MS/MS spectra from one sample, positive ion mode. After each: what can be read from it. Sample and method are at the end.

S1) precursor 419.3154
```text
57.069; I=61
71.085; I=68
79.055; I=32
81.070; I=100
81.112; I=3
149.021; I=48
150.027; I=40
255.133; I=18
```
C26H43O4+; most likely C26H42O4 as [M+H]+. No structure assigned. RT 660 s.

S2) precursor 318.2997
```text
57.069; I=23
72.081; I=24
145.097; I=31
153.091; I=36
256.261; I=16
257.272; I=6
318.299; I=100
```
Ion formula C18H40NO3+; adduct and structure open. (p = 0.97). RT 660 s.
Ranked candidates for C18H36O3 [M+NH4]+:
- 2-hydroxyoctadecanoate, CCCCCCCCCCCCCCCCC(O)C(=O)O, p=0.30
- not listed, p=0.70
Assigned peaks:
- 318.299: precursor
- 256.261: C16H34NO+ loss of C2H6O2
- 72.081: C4H10N+
- 57.069: C4H9+

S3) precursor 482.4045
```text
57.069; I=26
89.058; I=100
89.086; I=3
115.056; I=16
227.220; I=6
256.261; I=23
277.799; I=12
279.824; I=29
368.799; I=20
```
Ion formula C25H56NO7+; adduct and structure open. This scan alone may not settle the call. Some main peaks are unassigned, so the spectrum may be mixed. RT 660 s.

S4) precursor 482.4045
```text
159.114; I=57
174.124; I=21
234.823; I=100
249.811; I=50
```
Best ion formula, uncertain: C25H56NO7+. This scan alone may not settle the call. Some main peaks are unassigned, so the spectrum may be mixed. RT 660 s.

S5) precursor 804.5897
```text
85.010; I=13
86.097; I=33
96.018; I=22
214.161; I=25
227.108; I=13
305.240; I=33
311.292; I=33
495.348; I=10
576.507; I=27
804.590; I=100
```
Best ion formula, uncertain: C47H83NO7P+. RT 661 s.

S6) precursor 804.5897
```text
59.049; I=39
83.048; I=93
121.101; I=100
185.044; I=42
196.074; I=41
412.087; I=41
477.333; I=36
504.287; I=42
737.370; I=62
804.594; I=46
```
Tentatively the lipid PE 42:5 (C47H84NO8P, [M+H-H2O]+). (p = 0.53). RT 661 s.
Assigned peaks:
- 804.594: precursor
- 504.287: C28H43NO5P+
- 477.333: C25H50O6P+
- 196.074: C13H10NO+
- 121.101: C9H13+
- 83.048: C5H7O+
- 59.049: C3H7O+

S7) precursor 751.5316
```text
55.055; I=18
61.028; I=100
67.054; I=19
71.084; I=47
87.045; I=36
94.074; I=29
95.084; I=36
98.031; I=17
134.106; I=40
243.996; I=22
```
Small ions: 87.045 C4H7O2+, 67.054 C5H7+, 61.028 C2H5O2+, 55.055 C4H7+. RT 662 s.

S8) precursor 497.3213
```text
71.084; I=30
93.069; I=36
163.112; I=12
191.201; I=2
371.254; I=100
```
Best ion formula, uncertain: C29H46NaO5+. This scan alone may not settle the call. (p = 0.72). RT 662 s.
Assigned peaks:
- 371.254: C22H36NaO3+
- 163.112: C11H15O+
- 93.069: C7H9+

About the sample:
Organism: Tunicata
Acquired on: 6545 Q-TOF LC/MS
Study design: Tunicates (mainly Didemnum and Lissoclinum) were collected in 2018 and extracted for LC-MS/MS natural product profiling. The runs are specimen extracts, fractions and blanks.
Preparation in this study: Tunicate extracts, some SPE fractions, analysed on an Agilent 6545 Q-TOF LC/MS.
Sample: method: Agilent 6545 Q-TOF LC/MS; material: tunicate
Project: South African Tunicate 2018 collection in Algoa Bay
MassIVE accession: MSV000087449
